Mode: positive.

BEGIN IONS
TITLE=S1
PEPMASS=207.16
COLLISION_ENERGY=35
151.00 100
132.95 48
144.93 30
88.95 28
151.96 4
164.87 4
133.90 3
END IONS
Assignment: Ion formula probably C10H23O4+. The call may need more than this one scan. RT 0.0 min.

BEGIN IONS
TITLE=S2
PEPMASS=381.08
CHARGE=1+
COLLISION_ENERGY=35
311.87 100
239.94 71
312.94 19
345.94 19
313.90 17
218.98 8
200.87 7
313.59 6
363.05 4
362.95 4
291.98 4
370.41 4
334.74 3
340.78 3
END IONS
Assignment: Ion formula probably C15H18NaO10+. The call may need more than this one scan. RT 6.9 min.

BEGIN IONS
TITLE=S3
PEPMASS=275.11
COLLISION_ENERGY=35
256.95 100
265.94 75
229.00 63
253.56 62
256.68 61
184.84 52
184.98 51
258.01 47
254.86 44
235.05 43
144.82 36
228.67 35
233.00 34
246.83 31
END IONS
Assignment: Ion formula probably C12H19O7+. The call may need more than this one scan. RT 14.2 min.

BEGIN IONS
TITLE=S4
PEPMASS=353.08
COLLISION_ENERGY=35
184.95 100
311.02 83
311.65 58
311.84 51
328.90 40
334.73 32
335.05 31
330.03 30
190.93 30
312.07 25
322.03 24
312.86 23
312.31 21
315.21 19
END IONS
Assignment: Ion formula probably C14H18NaO9+. The call may need more than this one scan. RT 21.4 min.

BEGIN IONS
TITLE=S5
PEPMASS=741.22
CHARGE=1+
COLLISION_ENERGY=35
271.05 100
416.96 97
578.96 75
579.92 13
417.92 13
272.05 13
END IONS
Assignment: Ion formula probably C33H41O19+. The call may need more than this one scan. RT 27.1 min.

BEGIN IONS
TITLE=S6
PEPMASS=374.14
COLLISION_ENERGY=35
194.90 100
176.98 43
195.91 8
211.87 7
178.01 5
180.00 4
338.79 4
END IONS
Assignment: Ion formula probably C16H24NO9+. The call may need more than this one scan. RT 29.0 min.

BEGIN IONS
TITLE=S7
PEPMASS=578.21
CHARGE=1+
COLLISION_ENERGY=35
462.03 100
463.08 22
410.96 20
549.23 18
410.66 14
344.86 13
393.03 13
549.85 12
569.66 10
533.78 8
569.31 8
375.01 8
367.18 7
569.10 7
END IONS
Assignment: Ion formula probably C24H36NO15+. The call may need more than this one scan. RT 30.4 min.

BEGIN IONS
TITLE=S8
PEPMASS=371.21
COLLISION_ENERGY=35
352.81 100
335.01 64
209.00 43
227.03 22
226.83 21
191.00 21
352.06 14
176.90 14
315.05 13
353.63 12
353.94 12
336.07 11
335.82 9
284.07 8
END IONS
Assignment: Ion formula probably C19H31O7+. The call may need more than this one scan. RT 30.7 min.

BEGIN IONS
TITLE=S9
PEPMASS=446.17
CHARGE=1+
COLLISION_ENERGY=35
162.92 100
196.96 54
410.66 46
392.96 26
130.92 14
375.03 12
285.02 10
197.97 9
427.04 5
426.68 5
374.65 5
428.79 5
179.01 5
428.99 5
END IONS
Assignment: Ion formula probably C19H28NO11+. The call may need more than this one scan. RT 31.3 min.

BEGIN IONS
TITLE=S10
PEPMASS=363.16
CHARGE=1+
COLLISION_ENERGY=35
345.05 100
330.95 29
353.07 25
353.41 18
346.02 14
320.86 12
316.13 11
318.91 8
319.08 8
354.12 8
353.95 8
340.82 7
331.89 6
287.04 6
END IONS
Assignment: Ion formula probably C18H23N2O6+. The call may need more than this one scan. RT 31.6 min.

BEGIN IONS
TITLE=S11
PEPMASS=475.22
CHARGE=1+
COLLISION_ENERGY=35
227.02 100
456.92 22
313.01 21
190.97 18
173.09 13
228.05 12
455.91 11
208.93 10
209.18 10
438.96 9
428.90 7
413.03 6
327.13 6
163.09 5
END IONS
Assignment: Ion formula probably C22H35O11+. The call may need more than this one scan. RT 32.4 min.

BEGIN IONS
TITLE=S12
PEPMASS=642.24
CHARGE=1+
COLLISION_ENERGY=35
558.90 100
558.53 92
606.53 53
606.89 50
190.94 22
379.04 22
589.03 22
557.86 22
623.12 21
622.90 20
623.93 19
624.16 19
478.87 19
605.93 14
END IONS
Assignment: Ion formula probably C29H40NO15+. The call may need more than this one scan. RT 32.7 min.

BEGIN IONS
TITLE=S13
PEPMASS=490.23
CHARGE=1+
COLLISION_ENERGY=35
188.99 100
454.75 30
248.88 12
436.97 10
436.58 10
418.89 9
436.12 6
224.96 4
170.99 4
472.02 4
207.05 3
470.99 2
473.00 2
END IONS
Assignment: Ion formula probably C22H36NO11+. The call may need more than this one scan. RT 34.4 min.

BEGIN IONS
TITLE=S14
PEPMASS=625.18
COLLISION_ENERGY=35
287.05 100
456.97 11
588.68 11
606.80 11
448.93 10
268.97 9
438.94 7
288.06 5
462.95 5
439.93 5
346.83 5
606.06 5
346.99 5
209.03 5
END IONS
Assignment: Ion formula probably C26H34NaO16+. The call may need more than this one scan. RT 35.5 min.

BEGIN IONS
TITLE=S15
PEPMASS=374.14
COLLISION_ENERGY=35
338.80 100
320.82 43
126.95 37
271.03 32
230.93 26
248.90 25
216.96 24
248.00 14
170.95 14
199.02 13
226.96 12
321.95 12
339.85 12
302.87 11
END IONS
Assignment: Ion formula probably C16H24NO9+. The call may need more than this one scan. RT 35.7 min.

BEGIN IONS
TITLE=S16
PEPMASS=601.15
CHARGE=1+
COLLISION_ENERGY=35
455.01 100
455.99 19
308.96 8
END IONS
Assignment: Ion formula C27H30NaO14+; adduct and structure open. This ion alone may not settle the call. RT 36.7 min.

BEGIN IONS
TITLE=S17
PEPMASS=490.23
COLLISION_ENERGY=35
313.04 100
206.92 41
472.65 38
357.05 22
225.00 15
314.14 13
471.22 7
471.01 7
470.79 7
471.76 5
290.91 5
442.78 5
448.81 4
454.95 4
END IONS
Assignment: Ion formula probably C22H36NO11+. The call may need more than this one scan. RT 38.5 min.

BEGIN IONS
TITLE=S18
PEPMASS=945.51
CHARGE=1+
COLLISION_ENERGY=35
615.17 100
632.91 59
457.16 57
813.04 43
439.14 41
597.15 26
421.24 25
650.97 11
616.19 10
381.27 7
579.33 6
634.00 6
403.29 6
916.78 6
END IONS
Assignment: Ion formula probably C48H81O14S2+. The call may need more than this one scan. RT 39.7 min.

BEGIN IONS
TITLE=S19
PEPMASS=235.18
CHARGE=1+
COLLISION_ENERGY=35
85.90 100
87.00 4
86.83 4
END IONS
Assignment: Ion formula probably C14H23N2O+. The call may need more than this one scan. RT 41.1 min.

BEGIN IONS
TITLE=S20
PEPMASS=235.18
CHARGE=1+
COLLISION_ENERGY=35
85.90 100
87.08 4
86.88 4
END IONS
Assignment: Ion formula probably C14H23N2O+. The call may need more than this one scan. RT 47.1 min.

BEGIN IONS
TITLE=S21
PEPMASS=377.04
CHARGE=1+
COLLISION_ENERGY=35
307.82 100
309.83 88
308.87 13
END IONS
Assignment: Ion formula probably C15H17Cl3N3O2+. The selected precursor is its M+1 isotope peak. RT 47.5 min.

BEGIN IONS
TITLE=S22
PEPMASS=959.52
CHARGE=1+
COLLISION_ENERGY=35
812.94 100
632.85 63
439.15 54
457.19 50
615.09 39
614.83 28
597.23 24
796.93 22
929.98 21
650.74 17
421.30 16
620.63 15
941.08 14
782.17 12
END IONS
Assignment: Ion formula probably C48H79O19+. The call may need more than this one scan. RT 48.5 min.

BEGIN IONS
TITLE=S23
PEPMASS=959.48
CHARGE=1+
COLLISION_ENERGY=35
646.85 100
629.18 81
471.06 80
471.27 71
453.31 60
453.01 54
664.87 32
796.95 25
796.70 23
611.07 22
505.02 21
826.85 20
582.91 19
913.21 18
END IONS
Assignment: Ion formula probably C44H67N10O14+. The call may need more than this one scan. RT 50.0 min.

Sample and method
Organism listed for the study: Lotus japonicus
Mass spectrometer: LTQ-FT (Thermo Fisher Scientific)
Sample: ecotype: MG-20; tissue: stem; organism: Lotus japonicus
Study: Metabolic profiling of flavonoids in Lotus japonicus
